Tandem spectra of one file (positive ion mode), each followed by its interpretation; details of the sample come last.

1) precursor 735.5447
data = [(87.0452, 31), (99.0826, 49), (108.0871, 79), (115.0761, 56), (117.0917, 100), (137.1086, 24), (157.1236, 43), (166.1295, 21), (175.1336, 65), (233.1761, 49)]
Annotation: Tentative composition C42H76N2O6P+. This scan alone may not settle the call. RT 9.4 min.
Assigned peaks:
- 175.1336 C9H19O3+
- 157.1236 C9H17O2+
- 117.0917 C6H13O2+
- 115.0761 C6H11O2+
- 87.0452 C4H7O2+

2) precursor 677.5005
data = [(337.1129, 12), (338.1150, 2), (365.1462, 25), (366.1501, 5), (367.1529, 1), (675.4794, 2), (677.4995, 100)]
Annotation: Tentative composition C40H69O8+. Another ion of the same compound would help confirm this. RT 7.7 min.

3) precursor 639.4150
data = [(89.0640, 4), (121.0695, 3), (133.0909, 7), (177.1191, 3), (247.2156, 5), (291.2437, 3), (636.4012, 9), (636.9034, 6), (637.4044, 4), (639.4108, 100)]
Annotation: Tentative composition C33H60NaO10+. This scan alone may not settle the call. RT 7.0 min.

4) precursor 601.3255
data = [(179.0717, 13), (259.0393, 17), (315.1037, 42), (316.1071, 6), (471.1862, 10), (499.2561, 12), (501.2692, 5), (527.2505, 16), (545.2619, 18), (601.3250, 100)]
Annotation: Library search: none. Candidate ion formulas, none certain: C30H49O12+ 0.22. Mass differences fit C4H8 to 545.2619. RT 8.2 min.

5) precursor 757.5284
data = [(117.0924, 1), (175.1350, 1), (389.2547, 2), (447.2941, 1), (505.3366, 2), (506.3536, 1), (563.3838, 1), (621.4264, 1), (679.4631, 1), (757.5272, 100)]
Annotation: Tentative composition C42H75N2NaO6P+. Another ion of the same compound would help confirm this. RT 9.4 min.
Assigned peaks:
- 757.5272 C42H75N2NaO6P+ (precursor)
- 117.0924 C6H13O2+

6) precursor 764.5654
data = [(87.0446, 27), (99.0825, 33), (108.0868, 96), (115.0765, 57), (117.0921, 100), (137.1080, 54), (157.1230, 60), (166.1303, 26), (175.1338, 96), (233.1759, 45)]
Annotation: A weak lead: PC O-36:6, C44H78NO7P, [M+H]+. This scan alone may not settle the call. RT 9.6 min.
Assigned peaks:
- 233.1759 C12H25O4+
- 175.1338 C9H19O3+
- 157.1230 C9H17O2+
- 117.0921 C6H13O2+
- 115.0765 C6H11O2+
- 99.0825 C6H11O+
- 87.0446 C4H7O2+

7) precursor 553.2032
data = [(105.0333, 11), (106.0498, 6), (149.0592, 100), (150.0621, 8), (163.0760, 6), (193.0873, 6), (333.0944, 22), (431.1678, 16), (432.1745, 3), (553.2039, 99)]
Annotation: Tentative composition C28H34NaO10+. This scan alone may not settle the call. RT 6.8 min.
Possible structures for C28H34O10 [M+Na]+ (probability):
- 0.26 bis[2-(2-benzoyloxyethoxy)ethyl] hexanedioate, O=C(CCCCC(=O)OCCOCCOC(=O)c1ccccc1)OCCOCCOC(=O)c1ccccc1
- 0.74 not listed
Assigned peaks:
- 553.2039 C28H34NaO10+ (precursor)
- 193.0873 C11H13O3+
- 163.0760 C10H11O2+
- 105.0333 C7H5O+

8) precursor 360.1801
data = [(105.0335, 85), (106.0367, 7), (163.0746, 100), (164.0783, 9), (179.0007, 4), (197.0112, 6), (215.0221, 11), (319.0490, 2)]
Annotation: [M+NH4]+ of C20H22O5; best candidate, uncertain: Di(propylene glycol) dibenzoate, CC(COCC(C)OC(=O)c1ccccc1)OC(=O)c1ccccc1. Class: Benzene and substituted derivatives. RT 6.8 min.
Possible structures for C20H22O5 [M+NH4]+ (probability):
- 0.62 Di(propylene glycol) dibenzoate, CC(COCC(C)OC(=O)c1ccccc1)OC(=O)c1ccccc1
- 0.14 2-(2-benzoyloxypropoxy)propyl benzoate, CC(COC(=O)c1ccccc1)OCC(C)OC(=O)c1ccccc1
- 0.06 2-(1-benzoyloxypropan-2-yloxy)propyl benzoate, CC(COC(=O)c1ccccc1)OC(C)COC(=O)c1ccccc1
- 0.04 3-(3-benzoyloxypropoxy)propyl benzoate, O=C(OCCCOCCCOC(=O)c1ccccc1)c1ccccc1
- 0.14 not listed
Assigned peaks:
- 163.0746 C10H11O2+
- 105.0335 C7H5O+

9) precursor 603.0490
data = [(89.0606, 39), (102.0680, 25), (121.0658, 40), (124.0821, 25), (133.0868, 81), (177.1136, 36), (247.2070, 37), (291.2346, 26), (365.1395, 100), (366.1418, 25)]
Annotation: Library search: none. Formula: undetermined. Fragments with one fitting formula: 89.0606 C4H9O2+. RT 6.8 min.

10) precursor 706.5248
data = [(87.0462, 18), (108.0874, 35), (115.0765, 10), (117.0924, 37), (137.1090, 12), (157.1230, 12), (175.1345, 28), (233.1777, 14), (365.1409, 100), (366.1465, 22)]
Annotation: Tentative composition C41H73NO6P+. Another ion of the same compound would help confirm this. RT 9.2 min.

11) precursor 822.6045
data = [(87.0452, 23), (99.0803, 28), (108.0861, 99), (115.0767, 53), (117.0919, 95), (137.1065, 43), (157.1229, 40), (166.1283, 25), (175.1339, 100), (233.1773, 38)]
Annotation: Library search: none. Formula: undetermined. Fragments with one fitting formula: 87.0452 C4H7O2+. RT 10.0 min.

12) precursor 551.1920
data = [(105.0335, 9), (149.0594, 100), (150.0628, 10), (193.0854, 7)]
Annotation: Composition C30H31O10+; not identified further. Class: Benzene and substituted derivatives. This scan alone may not settle the call. RT 6.7 min.
Assigned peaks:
- 193.0854 C11H13O3+
- 149.0594 C9H9O2+
- 105.0335 C7H5O+

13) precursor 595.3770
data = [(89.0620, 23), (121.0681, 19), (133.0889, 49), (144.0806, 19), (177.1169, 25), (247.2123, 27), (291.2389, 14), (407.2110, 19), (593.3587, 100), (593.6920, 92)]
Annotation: Tentative composition C31H56NaO9+. This scan alone may not settle the call. RT 6.9 min.

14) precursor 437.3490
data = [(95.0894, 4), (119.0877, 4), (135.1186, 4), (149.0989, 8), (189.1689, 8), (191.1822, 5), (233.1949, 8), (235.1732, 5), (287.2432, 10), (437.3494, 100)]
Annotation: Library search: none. Formula: undetermined. Fragments with one fitting formula: 135.1186 C10H15+. RT 8.9 min.

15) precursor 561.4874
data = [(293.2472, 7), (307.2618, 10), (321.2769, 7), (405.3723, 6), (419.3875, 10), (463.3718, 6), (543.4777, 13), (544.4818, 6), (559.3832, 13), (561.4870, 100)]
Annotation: Composition C36H65O4+; not identified further. Class: Fatty Acyls. RT 6.8 min.
Assigned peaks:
- 561.4870 C36H65O4+ (precursor)
- 543.4777 C36H63O3+ (H2O lost)
- 419.3875 C28H51O2+
- 405.3723 C27H49O2+
- 321.2769 C21H37O2+
- 307.2618 C20H35O2+
- 293.2472 C19H33O2+

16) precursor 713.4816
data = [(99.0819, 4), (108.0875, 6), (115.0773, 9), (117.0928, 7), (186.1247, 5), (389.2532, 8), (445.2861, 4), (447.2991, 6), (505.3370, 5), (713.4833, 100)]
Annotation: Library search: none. Formula: undetermined. Fragments with one fitting formula: 117.0928 C6H13O2+, 115.0773 C6H11O2+. RT 9.3 min.

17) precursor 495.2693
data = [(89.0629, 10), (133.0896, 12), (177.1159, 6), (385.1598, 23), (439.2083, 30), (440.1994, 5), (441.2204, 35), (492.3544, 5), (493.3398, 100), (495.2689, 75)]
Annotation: Tentative composition C30H40O4P+. This scan alone may not settle the call. RT 8.0 min.

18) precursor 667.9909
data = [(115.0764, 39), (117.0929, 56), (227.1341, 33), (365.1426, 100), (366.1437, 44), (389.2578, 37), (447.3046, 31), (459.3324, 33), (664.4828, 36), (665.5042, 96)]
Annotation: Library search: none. Formula: undetermined. Fragments with one fitting formula: 117.0929 C6H13O2+. RT 8.8 min.

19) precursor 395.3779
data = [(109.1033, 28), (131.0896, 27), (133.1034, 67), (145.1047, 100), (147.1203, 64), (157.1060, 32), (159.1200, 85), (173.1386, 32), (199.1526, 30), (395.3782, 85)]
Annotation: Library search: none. Formula: undetermined. Fragments with one fitting formula: 109.1033 C8H13+. RT 7.9 min.

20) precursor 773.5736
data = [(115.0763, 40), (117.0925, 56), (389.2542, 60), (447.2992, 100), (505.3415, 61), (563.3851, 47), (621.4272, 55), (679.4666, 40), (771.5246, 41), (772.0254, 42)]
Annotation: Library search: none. Formula: undetermined. RT 9.6 min.

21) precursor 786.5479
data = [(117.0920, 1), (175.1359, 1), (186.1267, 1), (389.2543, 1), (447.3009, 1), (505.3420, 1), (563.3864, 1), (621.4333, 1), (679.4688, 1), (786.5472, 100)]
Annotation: A weak lead: PC O-36:6, C44H78NO7P, [M+Na]+. Another ion of the same compound would help confirm this. RT 9.6 min.
Assigned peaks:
- 786.5472 C44H78NNaO7P+ (precursor)
- 117.0920 C6H13O2+

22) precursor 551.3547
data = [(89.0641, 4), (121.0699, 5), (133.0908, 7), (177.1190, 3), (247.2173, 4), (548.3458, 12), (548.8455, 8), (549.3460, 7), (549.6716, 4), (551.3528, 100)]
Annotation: Tentative composition C29H52NaO8+. Another ion of the same compound would help confirm this. RT 7.0 min.

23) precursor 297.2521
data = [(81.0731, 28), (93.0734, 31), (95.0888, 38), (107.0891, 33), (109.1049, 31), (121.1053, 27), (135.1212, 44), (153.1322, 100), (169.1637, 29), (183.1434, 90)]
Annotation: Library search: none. Formula: undetermined. RT 7.1 min.

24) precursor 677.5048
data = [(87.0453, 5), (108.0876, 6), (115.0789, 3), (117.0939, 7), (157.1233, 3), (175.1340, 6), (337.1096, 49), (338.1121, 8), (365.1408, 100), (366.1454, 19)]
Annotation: Tentative composition C37H70N2NaO7+. This scan alone may not settle the call. RT 9.0 min.

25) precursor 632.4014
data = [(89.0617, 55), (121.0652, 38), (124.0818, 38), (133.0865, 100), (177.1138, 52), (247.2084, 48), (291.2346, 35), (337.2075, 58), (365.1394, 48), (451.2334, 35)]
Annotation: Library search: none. Formula: undetermined. Fragments with one fitting formula: 89.0617 C4H9O2+. RT 6.8 min.

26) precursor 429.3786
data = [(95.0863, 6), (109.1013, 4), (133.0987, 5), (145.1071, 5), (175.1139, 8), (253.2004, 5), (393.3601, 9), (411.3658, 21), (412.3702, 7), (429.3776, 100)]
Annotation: Composition C29H49O2+; not identified further. This scan alone may not settle the call. RT 9.4 min.
Assigned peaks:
- 429.3776 C29H49O2+ (precursor)
- 411.3658 C29H47O+ (H2O lost)
- 175.1139 C12H15O+
- 109.1013 C8H13+
- 95.0863 C7H11+

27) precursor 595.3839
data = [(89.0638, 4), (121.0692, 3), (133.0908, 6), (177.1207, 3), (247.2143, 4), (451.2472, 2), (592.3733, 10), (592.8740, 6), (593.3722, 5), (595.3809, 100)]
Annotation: Tentative composition C31H56NaO9+. This scan alone may not settle the call. RT 7.0 min.

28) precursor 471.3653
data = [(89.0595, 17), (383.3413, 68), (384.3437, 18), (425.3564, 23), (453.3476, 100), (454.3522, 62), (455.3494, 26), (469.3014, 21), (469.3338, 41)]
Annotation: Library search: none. Formula: undetermined. Mass differences fit CH2O2 to 425.3564. Fragments with one fitting formula: 89.0595 C4H9O2+. RT 7.9 min.

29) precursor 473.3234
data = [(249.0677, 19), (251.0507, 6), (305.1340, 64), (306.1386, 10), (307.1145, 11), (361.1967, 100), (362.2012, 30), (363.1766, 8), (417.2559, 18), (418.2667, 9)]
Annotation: Tentative composition C29H46O3P+. This scan alone may not settle the call. RT 9.3 min.
Possible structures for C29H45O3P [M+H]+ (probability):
- 0.16 CC(C)(C)c1ccc(OP(C)(=O)Oc2ccc(C(C)(C)C)cc2C(C)(C)C)c(C(C)(C)C)c1
- 0.09 bis(2,4-ditert-butylphenyl) methyl phosphite, COP(Oc1ccc(C(C)(C)C)cc1C(C)(C)C)Oc1ccc(C(C)(C)C)cc1C(C)(C)C
- 0.07 Cc1cc(C(C)(C)C)c(OP(O)Oc2ccc(C(C)(C)C)cc2C(C)(C)C)c(C(C)(C)C)c1
- 0.68 not listed
Assigned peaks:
- 417.2559 C25H38O3P+ (C4H8 lost)
- 361.1967 C21H30O3P+
- 305.1340 C17H22O3P+

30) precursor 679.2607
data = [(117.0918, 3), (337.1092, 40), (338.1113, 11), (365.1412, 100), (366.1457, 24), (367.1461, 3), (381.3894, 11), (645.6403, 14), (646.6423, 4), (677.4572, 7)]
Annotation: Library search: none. Candidate ion formulas, none certain: C33H43O15+ 0.36. RT 9.1 min.

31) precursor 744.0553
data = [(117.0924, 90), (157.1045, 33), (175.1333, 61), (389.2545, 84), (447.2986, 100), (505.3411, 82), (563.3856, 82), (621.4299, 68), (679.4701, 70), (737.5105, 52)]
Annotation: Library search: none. Formula: undetermined. RT 9.4 min.

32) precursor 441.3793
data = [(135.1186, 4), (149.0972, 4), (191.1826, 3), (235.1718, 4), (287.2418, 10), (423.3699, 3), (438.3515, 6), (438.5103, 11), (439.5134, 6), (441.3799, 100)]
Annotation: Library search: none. Formula: undetermined. Mass differences fit H2O to 423.3699. Fragments with one fitting formula: 135.1186 C10H15+. RT 8.9 min.

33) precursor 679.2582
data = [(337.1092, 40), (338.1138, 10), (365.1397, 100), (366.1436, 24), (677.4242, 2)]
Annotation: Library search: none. Candidate ion formulas, none certain: C33H43O15+ 0.33. RT 9.6 min.

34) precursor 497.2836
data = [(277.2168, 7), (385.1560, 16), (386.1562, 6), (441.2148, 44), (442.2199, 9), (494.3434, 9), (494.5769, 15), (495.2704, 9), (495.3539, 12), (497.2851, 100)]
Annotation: Composition C28H43NaO4P+; not identified further. Another ion of the same compound would help confirm this. RT 8.1 min.

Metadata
Organism: Homo sapiens
Mass spectrometer: maXis
Preparation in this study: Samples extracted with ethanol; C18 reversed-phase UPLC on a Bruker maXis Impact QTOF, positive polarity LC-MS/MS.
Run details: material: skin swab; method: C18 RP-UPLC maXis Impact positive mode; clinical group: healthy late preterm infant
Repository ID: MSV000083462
